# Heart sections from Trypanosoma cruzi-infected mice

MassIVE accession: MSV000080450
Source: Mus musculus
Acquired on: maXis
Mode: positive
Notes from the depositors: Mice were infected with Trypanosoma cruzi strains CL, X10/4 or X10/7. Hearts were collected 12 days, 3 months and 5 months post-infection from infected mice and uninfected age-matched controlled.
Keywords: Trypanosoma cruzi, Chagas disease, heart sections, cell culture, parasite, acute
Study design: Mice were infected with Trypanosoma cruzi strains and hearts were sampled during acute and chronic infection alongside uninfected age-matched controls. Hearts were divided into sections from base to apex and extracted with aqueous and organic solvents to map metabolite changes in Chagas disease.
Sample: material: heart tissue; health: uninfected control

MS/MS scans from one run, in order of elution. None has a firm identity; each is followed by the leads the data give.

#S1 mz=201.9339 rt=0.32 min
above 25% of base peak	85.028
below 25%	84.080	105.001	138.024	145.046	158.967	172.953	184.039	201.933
No formula scored well. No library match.

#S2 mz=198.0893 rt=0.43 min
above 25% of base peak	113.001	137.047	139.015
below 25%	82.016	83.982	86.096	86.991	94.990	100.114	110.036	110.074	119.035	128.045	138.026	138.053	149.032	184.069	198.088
Ion formula probably C6H17NO4P+. The call may need more than this one scan. Some main peaks are unassigned, so the spectrum may be mixed.

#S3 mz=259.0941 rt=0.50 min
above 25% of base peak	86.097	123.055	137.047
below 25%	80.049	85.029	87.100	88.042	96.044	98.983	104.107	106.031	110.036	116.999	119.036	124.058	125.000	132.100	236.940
By mass alone: 86.097 C5H12N+, 85.029 C4H5O2+, 80.049 C5H6N+. Possible markers: 86.097 (leucine or isoleucine immonium). No formula scored well. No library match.

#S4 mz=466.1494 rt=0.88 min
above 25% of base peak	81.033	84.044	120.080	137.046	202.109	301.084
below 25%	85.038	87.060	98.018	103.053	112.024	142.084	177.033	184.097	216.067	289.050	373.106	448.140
Neutral losses: H2O to 448.140. By mass alone: 84.044 C4H6NO+. Possible markers: 84.044 (glutamate or glutamine fragment). No formula scored well. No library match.

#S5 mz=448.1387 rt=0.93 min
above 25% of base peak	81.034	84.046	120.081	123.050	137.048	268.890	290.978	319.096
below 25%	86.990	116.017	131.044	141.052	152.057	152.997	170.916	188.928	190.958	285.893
Neutral losses: C5H7NO3 to 319.096. By mass alone: 120.081 C8H10N+, 81.034 C5H5O+. Possible markers: 120.081 (phenylalanine immonium). No formula scored well. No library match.

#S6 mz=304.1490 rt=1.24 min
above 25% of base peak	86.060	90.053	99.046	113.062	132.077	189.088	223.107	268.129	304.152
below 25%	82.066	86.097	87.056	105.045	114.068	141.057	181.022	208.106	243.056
Neutral losses: 2 H2O to 268.129. By mass alone: 87.056 C3H7N2O+, 86.097 C5H12N+, 86.060 C4H8NO+. Possible markers: 86.097 (leucine or isoleucine immonium). No formula scored well. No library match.

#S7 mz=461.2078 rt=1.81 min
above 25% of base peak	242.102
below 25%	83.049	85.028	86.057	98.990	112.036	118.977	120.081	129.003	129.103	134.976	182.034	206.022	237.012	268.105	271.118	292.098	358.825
By mass alone: 129.103 C6H13N2O+, 120.081 C8H10N+, 85.028 C4H5O2+. Possible markers: 120.081 (phenylalanine immonium). No formula scored well. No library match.

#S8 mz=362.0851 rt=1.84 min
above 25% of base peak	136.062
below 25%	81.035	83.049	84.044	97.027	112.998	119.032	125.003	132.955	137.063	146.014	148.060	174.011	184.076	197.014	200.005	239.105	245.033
Ion formula probably C11H17N5O7P+. Estimated probability 0.58.
Possible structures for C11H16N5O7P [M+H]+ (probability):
- 0.32 COP(=O)(O)OCC1OC(n2cnc3c(N)ncnc32)C(O)C1O
- 0.07 2'-O-methyladenosine 5'-monophosphate, COC1C(O)C(COP(=O)(O)O)OC1n1cnc2c(N)ncnc21
- 0.03 Nc1ncnc2c1ncn2C1OC(COCP(=O)(O)O)C(O)C1O
- 0.58 none of these
Annotated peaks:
- m/z 245.033 C8H10N2O5P+
- m/z 148.060 C5H10NO4+
- m/z 112.998 C3HN2O3+
- m/z 97.027 C3H3N3O+•
- m/z 84.044 C4H6NO+
- m/z 83.049 C5H7O+

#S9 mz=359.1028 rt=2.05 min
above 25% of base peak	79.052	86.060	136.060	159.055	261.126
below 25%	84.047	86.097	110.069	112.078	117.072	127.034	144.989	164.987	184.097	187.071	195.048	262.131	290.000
C11H24N2O7PS+; most likely C11H23N2O7PS as [M+H]+. No structure assigned. Estimated probability 0.88.
Possible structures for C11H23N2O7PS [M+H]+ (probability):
- 0.46 Phosphopantetheine, CC(C)(COP(=O)(O)O)C(O)C(=O)NCCC(=O)NCCS
- 0.54 none of these
Annotated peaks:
- m/z 261.126 C11H21N2O3S+
- m/z 195.048 C10H11O2S+
- m/z 184.097 C9H14NO3+
- m/z 159.055 C9H7N2O+
- m/z 136.060 C4H10NO4+
- m/z 86.097 C5H12N+
- m/z 86.060 C4H8NO+

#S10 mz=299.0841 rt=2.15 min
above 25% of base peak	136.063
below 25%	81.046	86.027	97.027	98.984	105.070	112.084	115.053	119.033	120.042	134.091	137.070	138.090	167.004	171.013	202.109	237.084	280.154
Candidate ion formulas, none certain: C10H16N2NaO7+, score 0.16. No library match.

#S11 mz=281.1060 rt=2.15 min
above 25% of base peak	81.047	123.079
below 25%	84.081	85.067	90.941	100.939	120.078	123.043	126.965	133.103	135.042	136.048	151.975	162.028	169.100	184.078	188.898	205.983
Ion formula probably C12H17N4O2S+.

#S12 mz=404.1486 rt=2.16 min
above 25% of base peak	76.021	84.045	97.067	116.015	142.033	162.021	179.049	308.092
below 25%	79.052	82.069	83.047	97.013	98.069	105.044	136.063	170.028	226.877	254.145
Ion formula probably C16H26N3O7S+. Estimated probability 0.59.
Possible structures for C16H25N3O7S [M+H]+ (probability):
- 0.30 NC(CCC(=O)NC(CSC1CCCC(=O)C1)C(=O)NCC(=O)O)C(=O)O
- 0.70 none of these
Annotated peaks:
- m/z 308.092 C10H18N3O6S+
- m/z 254.145 C13H22N2OS+•
- m/z 170.028 C7H8NO2S+
- m/z 162.021 C5H8NO3S+
- m/z 142.033 C6H8NOS+
- m/z 136.063 C7H8N2O+•
- m/z 105.044 C6H5N2+
- m/z 97.013 CH5O5+
- m/z 84.045 C4H6NO+
- m/z 76.021 C2H6NS+

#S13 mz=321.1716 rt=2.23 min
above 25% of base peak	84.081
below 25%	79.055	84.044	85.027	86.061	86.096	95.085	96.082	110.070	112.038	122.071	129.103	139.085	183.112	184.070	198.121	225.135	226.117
By mass alone: 129.103 C6H13N2O+, 95.085 C7H11+, 86.096 C5H12N+, 84.081 C5H10N+, 84.044 C4H6NO+. Possible markers: 84.081 (lysine or pipecolate immonium), 84.044 (glutamate or glutamine fragment). No formula scored well. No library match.

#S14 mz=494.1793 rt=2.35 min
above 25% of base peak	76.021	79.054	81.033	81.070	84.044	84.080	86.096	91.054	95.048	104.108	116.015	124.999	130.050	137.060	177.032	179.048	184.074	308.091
By mass alone: 130.050 C5H8NO3+, 104.108 C5H14NO+, 91.054 C7H7+, 86.096 C5H12N+, 84.080 C5H10N+, 84.044 C4H6NO+, 81.070 C6H9+, 79.054 C6H7+. Possible markers: 104.108 (choline), 91.054 (benzyl or tropylium), 84.080 (lysine or pipecolate immonium). Candidate ion formulas, none certain: C19H32N3O10S+, score 0.25. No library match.

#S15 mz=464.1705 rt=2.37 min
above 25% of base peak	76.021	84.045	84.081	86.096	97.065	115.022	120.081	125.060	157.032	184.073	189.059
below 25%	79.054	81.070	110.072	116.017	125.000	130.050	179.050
By mass alone: 130.050 C5H8NO3+, 120.081 C8H10N+, 86.096 C5H12N+, 84.081 C5H10N+, 84.045 C4H6NO+, 81.070 C6H9+, 79.054 C6H7+. Possible markers: 120.081 (phenylalanine immonium), 84.081 (lysine or pipecolate immonium), 84.045 (glutamate or glutamine fragment). Candidate ion formulas, none certain: C18H30N3O9S+, score 0.10. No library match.

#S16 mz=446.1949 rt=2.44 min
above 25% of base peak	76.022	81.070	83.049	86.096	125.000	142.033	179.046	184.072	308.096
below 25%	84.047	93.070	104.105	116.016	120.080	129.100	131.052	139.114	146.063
By mass alone: 120.080 C8H10N+, 93.070 C7H9+, 86.096 C5H12N+, 81.070 C6H9+. Possible markers: 120.080 (phenylalanine immonium). No formula scored well. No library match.

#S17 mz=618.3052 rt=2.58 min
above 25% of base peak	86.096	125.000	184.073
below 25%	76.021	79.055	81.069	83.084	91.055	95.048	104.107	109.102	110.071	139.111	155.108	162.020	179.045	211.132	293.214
By mass alone: 110.071 C5H8N3+, 109.102 C8H13+, 104.107 C5H14NO+, 91.055 C7H7+, 86.096 C5H12N+, 81.069 C6H9+, 79.055 C6H7+. Possible markers: 104.107 (choline). No formula scored well. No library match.

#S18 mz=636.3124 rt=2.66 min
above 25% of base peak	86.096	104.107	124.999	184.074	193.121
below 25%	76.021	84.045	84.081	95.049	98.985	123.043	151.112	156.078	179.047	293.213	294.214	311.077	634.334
By mass alone: 104.107 C5H14NO+, 86.096 C5H12N+, 84.081 C5H10N+, 84.045 C4H6NO+. Possible markers: 104.107 (choline), 84.081 (lysine or pipecolate immonium). No formula scored well. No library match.

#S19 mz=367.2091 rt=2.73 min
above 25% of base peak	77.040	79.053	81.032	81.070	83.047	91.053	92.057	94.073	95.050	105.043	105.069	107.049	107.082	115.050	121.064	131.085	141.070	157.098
C20H31O6+; most likely C20H30O6 as [M+H]+. No structure assigned. A better scan would help confirm this. Estimated probability 0.78.
Annotated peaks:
- m/z 141.070 C11H9+
- m/z 131.085 C10H11+
- m/z 121.064 C8H9O+
- m/z 107.049 C7H7O+
- m/z 105.069 C8H9+
- m/z 95.050 C6H7O+
- m/z 91.053 C7H7+
- m/z 81.070 C6H9+
- m/z 79.053 C6H7+

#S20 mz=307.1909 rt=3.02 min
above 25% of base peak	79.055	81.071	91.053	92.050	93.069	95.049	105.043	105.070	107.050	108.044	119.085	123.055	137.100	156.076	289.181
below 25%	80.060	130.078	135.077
Composition C18H27O4+; not identified further. A better scan would help confirm this.

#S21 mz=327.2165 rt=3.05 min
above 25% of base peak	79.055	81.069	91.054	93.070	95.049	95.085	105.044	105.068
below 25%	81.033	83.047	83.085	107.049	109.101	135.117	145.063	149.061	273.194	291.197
C18H31O5+; most likely C18H30O5 as [M+H]+. No structure assigned. Estimated probability 0.72.
Annotated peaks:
- m/z 291.197 C18H27O3+
- m/z 135.117 C10H15+
- m/z 109.101 C8H13+
- m/z 107.049 C7H7O+
- m/z 95.085 C7H11+
- m/z 95.049 C6H7O+
- m/z 93.070 C7H9+
- m/z 91.054 C7H7+
- m/z 83.085 C6H11+
- m/z 81.069 C6H9+
- m/z 81.033 C5H5O+
- m/z 79.055 C6H7+

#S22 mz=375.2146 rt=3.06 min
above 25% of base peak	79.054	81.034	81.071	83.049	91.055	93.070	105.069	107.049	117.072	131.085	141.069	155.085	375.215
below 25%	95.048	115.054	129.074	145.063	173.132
Ion formula probably C20H32NaO5+. Another ion of the same compound would help confirm this. Estimated probability 0.72.
Annotated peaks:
- m/z 375.215 precursor
- m/z 173.132 C13H17+
- m/z 155.085 C12H11+
- m/z 145.063 C8H10NaO+
- m/z 141.069 C11H9+
- m/z 131.085 C10H11+
- m/z 115.054 C9H7+
- m/z 107.049 C7H7O+
- m/z 105.069 C8H9+
- m/z 95.048 C4H8NaO+
- m/z 93.070 C7H9+
- m/z 91.055 C7H7+
- m/z 83.049 C5H7O+
- m/z 81.034 C5H5O+
- m/z 79.054 C6H7+

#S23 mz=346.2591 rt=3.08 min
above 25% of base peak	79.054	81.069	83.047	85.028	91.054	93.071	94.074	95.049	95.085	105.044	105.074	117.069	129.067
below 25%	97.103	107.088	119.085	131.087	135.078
Candidate ion formulas, none certain: C18H36NO5+, score 0.52. Assuming C18H36NO5+: main product ions: 119.085 C9H11+, 117.069 C9H9+, 95.085 C7H11+, 95.049 C6H7O+, 93.071 C7H9+, 91.054 C7H7+, 85.028 C4H5O2+, 81.069 C6H9+, 79.054 C6H7+. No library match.

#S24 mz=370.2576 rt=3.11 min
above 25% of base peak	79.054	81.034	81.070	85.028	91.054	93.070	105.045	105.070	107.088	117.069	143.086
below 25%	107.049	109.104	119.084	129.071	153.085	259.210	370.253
Ion formula probably C20H36NO5+. Estimated probability 0.80.
Annotated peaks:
- m/z 143.086 C11H11+
- m/z 129.071 C10H9+
- m/z 119.084 C9H11+
- m/z 117.069 C9H9+
- m/z 107.049 C7H7O+
- m/z 105.070 C8H9+
- m/z 93.070 C7H9+
- m/z 91.054 C7H7+
- m/z 85.028 C4H5O2+
- m/z 81.070 C6H9+
- m/z 81.034 C5H5O+
- m/z 79.054 C6H7+

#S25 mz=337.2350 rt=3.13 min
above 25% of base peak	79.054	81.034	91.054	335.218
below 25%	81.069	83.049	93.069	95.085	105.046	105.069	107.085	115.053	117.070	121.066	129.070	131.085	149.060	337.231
Ion formula probably C20H33O4+. A better scan would help confirm this. Estimated probability 0.80.
Annotated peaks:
- m/z 149.060 C9H9O2+
- m/z 131.085 C10H11+
- m/z 129.070 C10H9+
- m/z 121.066 C8H9O+
- m/z 117.070 C9H9+
- m/z 107.085 C8H11+
- m/z 105.069 C8H9+
- m/z 95.085 C7H11+
- m/z 93.069 C7H9+
- m/z 91.054 C7H7+
- m/z 83.049 C5H7O+
- m/z 81.069 C6H9+
- m/z 81.034 C5H5O+
- m/z 79.054 C6H7+
